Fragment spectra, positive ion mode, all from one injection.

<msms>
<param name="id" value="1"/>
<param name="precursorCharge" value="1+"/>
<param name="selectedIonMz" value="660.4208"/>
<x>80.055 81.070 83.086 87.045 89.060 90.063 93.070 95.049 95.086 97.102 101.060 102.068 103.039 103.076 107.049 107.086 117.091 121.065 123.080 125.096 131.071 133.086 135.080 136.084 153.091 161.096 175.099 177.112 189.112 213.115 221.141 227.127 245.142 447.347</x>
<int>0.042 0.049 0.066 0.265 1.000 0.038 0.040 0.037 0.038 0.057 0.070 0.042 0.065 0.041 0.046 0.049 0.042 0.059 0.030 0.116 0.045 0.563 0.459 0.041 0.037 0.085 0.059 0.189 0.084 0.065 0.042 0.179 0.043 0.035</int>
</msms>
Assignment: Fragments with one fitting formula: 103.039 C4H7O3+, 101.060 C5H9O2+, 97.102 C7H13+, 89.060 C4H9O2+, 87.045 C4H7O2+, 83.086 C6H11+. Candidate ion formulas, none certain: C36H58N3O8+, score 0.12. It comes off at 263 s.

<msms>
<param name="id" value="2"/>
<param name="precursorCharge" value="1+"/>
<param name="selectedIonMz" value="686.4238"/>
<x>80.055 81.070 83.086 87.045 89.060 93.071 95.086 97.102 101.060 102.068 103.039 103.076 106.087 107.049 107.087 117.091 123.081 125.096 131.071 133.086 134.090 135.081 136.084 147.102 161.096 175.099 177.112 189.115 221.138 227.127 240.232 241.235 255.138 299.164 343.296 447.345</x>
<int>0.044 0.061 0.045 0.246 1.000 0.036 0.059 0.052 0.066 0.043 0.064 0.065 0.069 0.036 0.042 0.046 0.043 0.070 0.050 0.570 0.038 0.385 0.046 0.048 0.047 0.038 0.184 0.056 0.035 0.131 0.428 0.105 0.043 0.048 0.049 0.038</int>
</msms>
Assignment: Fragments with one fitting formula: 106.087 C4H12NO2+, 103.076 C5H11O2+, 103.039 C4H7O3+, 101.060 C5H9O2+, 97.102 C7H13+, 95.086 C7H11+, 89.060 C4H9O2+, 87.045 C4H7O2+, 81.070 C6H9+. It comes off at 259 s.

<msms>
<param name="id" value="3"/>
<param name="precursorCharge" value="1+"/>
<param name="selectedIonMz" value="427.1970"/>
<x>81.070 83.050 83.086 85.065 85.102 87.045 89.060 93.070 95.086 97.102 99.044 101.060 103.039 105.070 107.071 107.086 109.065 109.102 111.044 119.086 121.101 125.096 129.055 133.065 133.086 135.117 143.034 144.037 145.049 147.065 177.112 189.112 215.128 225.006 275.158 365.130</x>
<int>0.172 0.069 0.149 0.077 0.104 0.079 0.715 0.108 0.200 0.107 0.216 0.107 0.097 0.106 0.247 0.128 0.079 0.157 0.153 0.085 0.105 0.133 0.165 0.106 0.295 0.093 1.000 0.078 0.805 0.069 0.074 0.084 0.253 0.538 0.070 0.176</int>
<assignment>"C6H9+" "C5H7O+" "C6H11+" "C5H9O+" "C6H13+" "C4H7O2+" "C4H9O2+" "C7H9+" "C7H11+" "C7H13+" "C5H7O2+" "C5H9O2+" "C4H7O3+" "C8H9+" "C4H11O3+" "C8H11+" "C7H9O+" "C8H13+" "C6H7O2+" "C9H11+" "C9H13+" "C8H13O+" "C6H9O3+" "C9H9O+" "" "C10H15+" "C6H7O4+" "" "C6H9O4+" "C6H11O4+" "" "C9H17O4+" "C11H19O4+" "" "" ""</assignment>
</msms>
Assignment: Best ion formula, uncertain: C21H31O9+. This spectrum alone may not be enough to confirm it. It comes off at 293 s.

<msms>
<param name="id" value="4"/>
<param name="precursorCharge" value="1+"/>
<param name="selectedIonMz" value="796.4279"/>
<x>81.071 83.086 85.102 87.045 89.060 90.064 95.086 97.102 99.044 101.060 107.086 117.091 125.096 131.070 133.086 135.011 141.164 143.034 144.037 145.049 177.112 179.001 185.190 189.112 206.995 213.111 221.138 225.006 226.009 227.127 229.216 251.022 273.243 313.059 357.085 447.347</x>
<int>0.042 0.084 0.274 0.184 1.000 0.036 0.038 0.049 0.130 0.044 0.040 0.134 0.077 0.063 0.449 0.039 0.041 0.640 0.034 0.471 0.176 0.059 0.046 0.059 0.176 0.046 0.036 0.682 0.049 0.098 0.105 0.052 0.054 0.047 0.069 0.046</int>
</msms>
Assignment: Fragments with one fitting formula: 99.044 C5H7O2+, 89.060 C4H9O2+, 87.045 C4H7O2+, 85.102 C6H13+, 83.086 C6H11+. It comes off at 302 s.

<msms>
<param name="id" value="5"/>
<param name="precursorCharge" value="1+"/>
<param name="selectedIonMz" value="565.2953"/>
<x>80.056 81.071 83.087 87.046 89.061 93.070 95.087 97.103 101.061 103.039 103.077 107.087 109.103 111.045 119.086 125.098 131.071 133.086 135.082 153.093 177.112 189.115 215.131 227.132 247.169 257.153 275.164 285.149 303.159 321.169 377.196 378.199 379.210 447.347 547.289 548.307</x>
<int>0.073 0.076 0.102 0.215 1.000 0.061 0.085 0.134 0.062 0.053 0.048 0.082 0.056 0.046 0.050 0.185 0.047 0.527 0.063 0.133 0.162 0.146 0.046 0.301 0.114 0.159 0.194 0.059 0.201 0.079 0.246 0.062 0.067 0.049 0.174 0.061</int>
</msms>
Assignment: Fragments with one fitting formula: 103.039 C4H7O3+, 93.070 C7H9+. It comes off at 297 s.

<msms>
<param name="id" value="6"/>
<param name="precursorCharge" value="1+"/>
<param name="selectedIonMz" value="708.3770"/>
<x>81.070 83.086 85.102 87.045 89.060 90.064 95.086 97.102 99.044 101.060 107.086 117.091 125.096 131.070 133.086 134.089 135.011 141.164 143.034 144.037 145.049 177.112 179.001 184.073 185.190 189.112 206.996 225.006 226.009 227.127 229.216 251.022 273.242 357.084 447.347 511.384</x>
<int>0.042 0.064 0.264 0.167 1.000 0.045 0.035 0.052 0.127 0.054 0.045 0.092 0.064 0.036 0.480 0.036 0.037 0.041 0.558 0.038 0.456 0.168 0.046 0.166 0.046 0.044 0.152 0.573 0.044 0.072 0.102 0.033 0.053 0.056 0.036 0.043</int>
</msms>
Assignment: Fragments with one fitting formula: 101.060 C5H9O2+, 99.044 C5H7O2+, 97.102 C7H13+, 89.060 C4H9O2+, 87.045 C4H7O2+, 85.102 C6H13+, 83.086 C6H11+. It comes off at 301 s.

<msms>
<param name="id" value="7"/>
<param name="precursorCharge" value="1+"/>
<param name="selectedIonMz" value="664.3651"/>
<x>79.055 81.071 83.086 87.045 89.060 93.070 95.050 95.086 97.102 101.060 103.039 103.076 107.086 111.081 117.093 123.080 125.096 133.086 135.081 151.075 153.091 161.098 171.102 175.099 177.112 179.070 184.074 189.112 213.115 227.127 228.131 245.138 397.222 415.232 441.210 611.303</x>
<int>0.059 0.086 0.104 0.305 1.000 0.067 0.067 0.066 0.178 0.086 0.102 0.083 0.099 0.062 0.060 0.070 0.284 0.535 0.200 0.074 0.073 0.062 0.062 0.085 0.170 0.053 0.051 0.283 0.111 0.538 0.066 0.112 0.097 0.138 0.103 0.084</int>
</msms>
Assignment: Fragments with one fitting formula: 107.086 C8H11+, 103.076 C5H11O2+, 103.039 C4H7O3+, 101.060 C5H9O2+, 97.102 C7H13+, 95.086 C7H11+, 95.050 C6H7O+, 93.070 C7H9+, 89.060 C4H9O2+, 87.045 C4H7O2+, 83.086 C6H11+, 81.071 C6H9+, 79.055 C6H7+. It comes off at 262 s.

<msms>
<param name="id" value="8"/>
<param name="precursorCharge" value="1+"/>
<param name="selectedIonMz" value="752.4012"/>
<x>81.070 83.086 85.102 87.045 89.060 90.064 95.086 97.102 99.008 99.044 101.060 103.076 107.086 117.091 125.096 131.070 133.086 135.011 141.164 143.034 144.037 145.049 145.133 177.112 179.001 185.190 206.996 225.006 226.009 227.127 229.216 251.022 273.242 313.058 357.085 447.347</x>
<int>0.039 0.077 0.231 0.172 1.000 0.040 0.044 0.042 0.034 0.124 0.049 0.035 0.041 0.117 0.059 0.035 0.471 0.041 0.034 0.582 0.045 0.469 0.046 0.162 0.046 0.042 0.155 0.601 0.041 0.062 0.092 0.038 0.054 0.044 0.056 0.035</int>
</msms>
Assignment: Fragments with one fitting formula: 99.044 C5H7O2+, 89.060 C4H9O2+, 87.045 C4H7O2+, 85.102 C6H13+, 83.086 C6H11+. It comes off at 302 s.

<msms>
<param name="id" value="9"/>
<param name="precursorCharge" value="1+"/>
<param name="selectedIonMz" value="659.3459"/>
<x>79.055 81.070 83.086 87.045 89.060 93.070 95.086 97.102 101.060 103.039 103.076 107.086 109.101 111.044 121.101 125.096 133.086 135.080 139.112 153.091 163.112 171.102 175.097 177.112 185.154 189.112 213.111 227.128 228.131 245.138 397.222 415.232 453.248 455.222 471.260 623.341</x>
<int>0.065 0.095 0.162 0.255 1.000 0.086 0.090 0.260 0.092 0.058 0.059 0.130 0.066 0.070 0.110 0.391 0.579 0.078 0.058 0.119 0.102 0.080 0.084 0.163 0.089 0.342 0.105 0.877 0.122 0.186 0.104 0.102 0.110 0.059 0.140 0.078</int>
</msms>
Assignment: Fragments with one fitting formula: 121.101 C9H13+, 111.044 C6H7O2+, 109.101 C8H13+, 107.086 C8H11+, 103.076 C5H11O2+, 103.039 C4H7O3+, 101.060 C5H9O2+, 97.102 C7H13+, 95.086 C7H11+, 93.070 C7H9+, 89.060 C4H9O2+, 87.045 C4H7O2+, 83.086 C6H11+, 81.070 C6H9+, 79.055 C6H7+. Candidate ion formulas, none certain: C33H55O11S+, score 0.20. It comes off at 292 s.

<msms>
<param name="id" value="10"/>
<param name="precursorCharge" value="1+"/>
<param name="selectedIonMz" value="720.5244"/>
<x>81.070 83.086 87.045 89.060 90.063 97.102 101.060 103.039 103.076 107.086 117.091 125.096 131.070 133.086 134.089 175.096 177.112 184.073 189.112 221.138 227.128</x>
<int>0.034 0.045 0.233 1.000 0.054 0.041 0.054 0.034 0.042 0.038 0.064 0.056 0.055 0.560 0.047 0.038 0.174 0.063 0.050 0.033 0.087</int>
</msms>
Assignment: Fragments with one fitting formula: 101.060 C5H9O2+, 89.060 C4H9O2+, 87.045 C4H7O2+. Candidate ion formulas, none certain: C38H74NO11+, score 0.44. It comes off at 291 s.

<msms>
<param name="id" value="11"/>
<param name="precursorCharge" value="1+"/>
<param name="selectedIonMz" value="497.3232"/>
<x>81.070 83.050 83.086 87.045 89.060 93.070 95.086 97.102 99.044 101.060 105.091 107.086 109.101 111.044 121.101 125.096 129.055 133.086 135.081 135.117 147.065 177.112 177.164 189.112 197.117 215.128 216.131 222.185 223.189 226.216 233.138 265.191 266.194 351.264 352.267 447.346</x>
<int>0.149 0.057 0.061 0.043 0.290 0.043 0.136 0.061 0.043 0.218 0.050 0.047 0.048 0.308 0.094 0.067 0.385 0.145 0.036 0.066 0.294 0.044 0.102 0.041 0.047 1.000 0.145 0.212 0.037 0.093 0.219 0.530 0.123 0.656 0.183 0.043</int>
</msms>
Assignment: Fragments with one fitting formula: 135.117 C10H15+, 121.101 C9H13+, 111.044 C6H7O2+, 101.060 C5H9O2+, 97.102 C7H13+, 95.086 C7H11+, 89.060 C4H9O2+, 83.086 C6H11+, 83.050 C5H7O+, 81.070 C6H9+. Candidate ion formulas, none certain: C26H45N2O7+, score 0.10. It comes off at 271 s.

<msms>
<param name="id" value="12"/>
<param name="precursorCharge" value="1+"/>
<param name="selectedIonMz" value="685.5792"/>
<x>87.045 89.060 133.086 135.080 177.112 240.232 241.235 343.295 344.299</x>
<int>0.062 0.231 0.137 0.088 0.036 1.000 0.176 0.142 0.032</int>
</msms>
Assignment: Fragments with one fitting formula: 89.060 C4H9O2+, 87.045 C4H7O2+. It comes off at 258 s.

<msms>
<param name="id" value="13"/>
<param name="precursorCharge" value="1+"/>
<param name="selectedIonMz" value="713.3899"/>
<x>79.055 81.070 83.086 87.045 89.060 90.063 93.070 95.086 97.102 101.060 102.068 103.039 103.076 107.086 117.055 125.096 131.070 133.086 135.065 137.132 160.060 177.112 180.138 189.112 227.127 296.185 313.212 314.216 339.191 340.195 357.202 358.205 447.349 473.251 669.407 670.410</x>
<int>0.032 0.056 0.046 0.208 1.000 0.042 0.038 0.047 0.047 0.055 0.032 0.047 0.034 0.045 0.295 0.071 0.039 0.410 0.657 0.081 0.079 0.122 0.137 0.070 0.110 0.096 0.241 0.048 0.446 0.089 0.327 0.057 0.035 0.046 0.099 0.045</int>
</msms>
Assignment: Fragments with one fitting formula: 137.132 C10H17+, 117.055 C5H9O3+, 101.060 C5H9O2+, 89.060 C4H9O2+, 87.045 C4H7O2+, 81.070 C6H9+. It comes off at 281 s.

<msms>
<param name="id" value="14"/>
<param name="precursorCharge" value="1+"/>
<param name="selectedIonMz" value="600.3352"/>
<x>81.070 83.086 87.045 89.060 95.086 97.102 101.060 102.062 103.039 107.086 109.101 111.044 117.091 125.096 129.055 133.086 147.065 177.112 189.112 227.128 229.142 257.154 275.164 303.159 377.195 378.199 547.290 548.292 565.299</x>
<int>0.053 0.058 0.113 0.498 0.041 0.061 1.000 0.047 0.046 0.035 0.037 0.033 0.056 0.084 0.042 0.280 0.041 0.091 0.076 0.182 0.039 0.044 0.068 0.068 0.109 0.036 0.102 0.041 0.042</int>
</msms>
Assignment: Fragments with one fitting formula: 101.060 C5H9O2+, 97.102 C7H13+, 89.060 C4H9O2+, 87.045 C4H7O2+, 83.086 C6H11+, 81.070 C6H9+. Candidate ion formulas, none certain: C30H50NO11+, score 0.15. It comes off at 296 s.

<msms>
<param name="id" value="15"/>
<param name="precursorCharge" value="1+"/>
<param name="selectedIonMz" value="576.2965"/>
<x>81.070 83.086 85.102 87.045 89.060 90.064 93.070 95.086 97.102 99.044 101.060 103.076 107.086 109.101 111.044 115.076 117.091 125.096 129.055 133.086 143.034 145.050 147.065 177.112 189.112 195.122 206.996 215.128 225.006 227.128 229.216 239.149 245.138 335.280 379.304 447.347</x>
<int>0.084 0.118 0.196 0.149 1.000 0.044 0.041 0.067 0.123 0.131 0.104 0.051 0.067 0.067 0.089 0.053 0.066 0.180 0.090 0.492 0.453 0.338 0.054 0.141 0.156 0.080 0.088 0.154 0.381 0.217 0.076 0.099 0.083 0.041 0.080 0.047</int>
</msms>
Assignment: Fragments with one fitting formula: 115.076 C6H11O2+, 111.044 C6H7O2+, 109.101 C8H13+, 107.086 C8H11+, 103.076 C5H11O2+, 101.060 C5H9O2+, 99.044 C5H7O2+, 97.102 C7H13+, 95.086 C7H11+, 89.060 C4H9O2+, 87.045 C4H7O2+, 85.102 C6H13+, 83.086 C6H11+, 81.070 C6H9+. Candidate ion formulas, none certain: C34H42NO7+, score 0.28. It comes off at 297 s.

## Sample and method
Listed for the study as a whole: Homo sapiens, environmental samples
Mass spectrometer: Orbitrap (Q-Exactive)
Preparation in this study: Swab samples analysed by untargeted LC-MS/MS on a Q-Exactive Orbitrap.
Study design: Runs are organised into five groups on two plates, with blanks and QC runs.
Run details: material: swab
Repository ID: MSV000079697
